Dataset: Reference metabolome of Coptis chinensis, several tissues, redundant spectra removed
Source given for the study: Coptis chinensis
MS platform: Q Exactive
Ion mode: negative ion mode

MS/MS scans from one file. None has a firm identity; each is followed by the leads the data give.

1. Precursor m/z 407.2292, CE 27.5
strong (>30%): 59.0138 [C2H3O2-] 407.2292 [precursor]
medium (5-30%): 71.0137 [C3H3O2-] 101.0244 [C4H5O3-]
weak (<5%): 73.0295 [C3H5O2-] 83.0138 85.0295 [C4H5O2-] 89.0243 99.0086 113.0244 [C5H5O3-] 159.0304 161.0459 347.2081 [C17H31O7- loss of C2H4O2] 396.0567
Which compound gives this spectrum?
Tentative composition C19H35O9-. (p = 0.84)

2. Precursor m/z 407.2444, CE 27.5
strong (>30%): 61.9883 291.1967 [C18H27O3- loss of C5H8O3]
weak (<5%): 59.0140 60.9646 71.0501 83.0502 93.1031 152.9974 185.1193 195.1385 197.1185 273.1859 [C18H25O2- loss of C5H10O4] 302.8006 376.1541
Which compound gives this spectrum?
Tentative composition C23H35O6-. (p = 0.63)

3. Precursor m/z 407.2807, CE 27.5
strong (>30%): 129.0557 [C6H9O3-] 277.2173 [C18H29O2- loss of C6H10O3] 407.2807 [precursor]
medium (5-30%): 83.0502 [C5H7O-] 147.0661 [C6H11O4-]
weak (<5%): 59.0138 78.9589 107.0606 111.0451 141.9492 152.9956 171.0993 225.2225 271.0068 271.2260 274.0350 386.8097
Annotation?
Tentative composition C24H39O5-. (p = 0.89)
